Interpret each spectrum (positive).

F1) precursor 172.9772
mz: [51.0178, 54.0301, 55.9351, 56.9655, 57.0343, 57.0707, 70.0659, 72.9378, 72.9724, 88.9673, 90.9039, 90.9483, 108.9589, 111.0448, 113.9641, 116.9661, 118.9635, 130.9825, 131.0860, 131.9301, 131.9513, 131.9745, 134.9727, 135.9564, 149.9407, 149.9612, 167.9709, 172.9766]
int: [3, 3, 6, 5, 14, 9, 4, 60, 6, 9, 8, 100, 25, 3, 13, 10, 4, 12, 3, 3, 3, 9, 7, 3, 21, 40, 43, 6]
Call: Likely inorganic or metal-containing ion. tR 2.3 min.

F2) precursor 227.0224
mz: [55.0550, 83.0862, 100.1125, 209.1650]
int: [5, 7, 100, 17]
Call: Likely inorganic or metal-containing ion. This scan alone may not settle the call. tR 2.2 min.

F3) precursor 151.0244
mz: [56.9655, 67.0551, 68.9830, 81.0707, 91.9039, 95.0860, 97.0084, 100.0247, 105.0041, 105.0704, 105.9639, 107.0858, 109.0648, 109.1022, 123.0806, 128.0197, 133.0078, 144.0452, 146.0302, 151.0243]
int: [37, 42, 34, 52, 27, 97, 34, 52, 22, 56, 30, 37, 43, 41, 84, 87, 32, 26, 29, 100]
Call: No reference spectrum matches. Formula: undetermined. tR 2.2 min.

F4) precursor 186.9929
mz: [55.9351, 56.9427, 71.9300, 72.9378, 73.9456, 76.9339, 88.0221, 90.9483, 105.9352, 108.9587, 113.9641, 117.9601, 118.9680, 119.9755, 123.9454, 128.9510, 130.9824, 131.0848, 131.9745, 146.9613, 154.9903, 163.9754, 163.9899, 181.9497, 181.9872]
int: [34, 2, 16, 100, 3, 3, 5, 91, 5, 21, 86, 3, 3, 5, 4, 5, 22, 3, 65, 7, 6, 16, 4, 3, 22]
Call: Likely inorganic or metal-containing ion. tR 2.2 min.

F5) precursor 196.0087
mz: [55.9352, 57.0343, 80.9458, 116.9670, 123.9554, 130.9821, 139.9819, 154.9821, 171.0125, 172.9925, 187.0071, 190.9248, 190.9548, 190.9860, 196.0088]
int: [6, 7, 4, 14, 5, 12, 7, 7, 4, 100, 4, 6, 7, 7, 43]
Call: Likely inorganic or metal-containing ion. tR 2.3 min.

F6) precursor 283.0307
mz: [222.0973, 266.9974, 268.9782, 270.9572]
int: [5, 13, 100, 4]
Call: Likely inorganic or metal-containing ion. tR 2.3 min.

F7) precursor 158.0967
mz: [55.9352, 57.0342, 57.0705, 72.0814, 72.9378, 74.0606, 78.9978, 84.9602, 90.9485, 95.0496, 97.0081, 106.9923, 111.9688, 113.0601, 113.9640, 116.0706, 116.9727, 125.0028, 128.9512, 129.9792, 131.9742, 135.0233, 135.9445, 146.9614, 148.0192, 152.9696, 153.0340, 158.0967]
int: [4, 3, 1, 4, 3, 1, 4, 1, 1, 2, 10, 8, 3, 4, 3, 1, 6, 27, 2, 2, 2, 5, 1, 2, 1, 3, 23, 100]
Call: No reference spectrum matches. Formula: undetermined. tR 2.2 min.

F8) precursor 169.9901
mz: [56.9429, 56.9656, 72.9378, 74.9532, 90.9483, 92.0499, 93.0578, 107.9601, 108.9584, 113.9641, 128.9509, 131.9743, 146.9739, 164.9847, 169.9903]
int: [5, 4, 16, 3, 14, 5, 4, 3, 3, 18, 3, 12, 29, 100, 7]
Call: Likely inorganic or metal-containing ion. tR 2.2 min.

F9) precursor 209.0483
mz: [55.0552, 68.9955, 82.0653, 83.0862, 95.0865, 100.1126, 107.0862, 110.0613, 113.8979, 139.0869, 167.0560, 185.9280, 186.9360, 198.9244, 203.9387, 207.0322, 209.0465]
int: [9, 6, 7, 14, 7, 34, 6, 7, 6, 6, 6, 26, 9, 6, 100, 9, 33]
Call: Likely inorganic or metal-containing ion. This scan alone may not settle the call. tR 2.2 min.

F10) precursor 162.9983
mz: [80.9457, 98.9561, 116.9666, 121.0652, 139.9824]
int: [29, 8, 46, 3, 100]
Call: Likely inorganic or metal-containing ion. tR 2.2 min.

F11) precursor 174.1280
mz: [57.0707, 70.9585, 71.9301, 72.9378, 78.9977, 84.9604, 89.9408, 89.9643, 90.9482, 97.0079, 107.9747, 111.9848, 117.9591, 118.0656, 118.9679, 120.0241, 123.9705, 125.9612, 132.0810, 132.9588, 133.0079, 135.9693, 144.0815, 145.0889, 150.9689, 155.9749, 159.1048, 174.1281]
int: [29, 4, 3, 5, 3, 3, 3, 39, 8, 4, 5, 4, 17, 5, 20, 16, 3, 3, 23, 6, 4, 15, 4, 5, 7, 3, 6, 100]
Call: Ion formula C12H16N+; adduct and structure open. tR 2.2 min.

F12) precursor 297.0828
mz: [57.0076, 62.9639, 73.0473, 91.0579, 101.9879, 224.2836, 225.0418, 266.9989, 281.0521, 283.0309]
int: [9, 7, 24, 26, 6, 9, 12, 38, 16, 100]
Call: Probably not a sample metabolite as such: iron adduct ion, FeC10H25O4S+. tR 2.2 min.

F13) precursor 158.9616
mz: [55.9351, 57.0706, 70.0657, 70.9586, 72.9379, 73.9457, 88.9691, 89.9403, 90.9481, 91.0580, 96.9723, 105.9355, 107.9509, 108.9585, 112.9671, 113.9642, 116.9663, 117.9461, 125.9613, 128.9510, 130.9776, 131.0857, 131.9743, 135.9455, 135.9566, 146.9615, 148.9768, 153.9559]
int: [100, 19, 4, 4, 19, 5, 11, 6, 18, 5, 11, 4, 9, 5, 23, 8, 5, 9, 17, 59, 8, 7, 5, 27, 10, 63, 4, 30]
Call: Likely inorganic or metal-containing ion. tR 2.2 min.

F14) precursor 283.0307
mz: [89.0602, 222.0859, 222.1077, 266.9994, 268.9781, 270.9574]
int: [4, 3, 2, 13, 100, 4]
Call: Likely inorganic or metal-containing ion. tR 2.2 min.

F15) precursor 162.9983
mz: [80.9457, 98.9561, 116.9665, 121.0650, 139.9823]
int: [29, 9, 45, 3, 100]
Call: Likely inorganic or metal-containing ion. tR 2.3 min.

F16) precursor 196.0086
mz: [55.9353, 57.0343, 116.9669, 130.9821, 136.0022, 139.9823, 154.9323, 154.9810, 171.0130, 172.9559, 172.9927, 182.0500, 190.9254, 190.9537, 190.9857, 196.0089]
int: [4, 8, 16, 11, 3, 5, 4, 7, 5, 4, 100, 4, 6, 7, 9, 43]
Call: Likely inorganic or metal-containing ion. tR 2.2 min.

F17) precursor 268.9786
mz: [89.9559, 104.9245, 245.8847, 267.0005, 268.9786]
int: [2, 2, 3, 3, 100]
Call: Likely inorganic or metal-containing ion. tR 2.3 min.

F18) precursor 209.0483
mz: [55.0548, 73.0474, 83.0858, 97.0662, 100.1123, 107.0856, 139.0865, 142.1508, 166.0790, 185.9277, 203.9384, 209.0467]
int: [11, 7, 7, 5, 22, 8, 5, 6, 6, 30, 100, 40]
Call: Likely inorganic or metal-containing ion. This scan alone may not settle the call. tR 2.3 min.

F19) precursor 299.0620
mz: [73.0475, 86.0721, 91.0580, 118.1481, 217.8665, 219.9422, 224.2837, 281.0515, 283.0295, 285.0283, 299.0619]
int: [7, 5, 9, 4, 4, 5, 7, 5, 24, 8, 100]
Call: Likely metal adduct ion. tR 2.3 min.

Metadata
MS platform: Q Exactive HF
Preparation in this study: Methanol extract or standards injected on Kinetex C18 micro-flow column (150x1 mm) with water/acetonitrile 0.1% formic acid gradient; post-column ammonium acetate make-up and chymotrypsin infusion; Q Exactive HF, positive mode.
Method: native setup
Run type: pooled QC
Study: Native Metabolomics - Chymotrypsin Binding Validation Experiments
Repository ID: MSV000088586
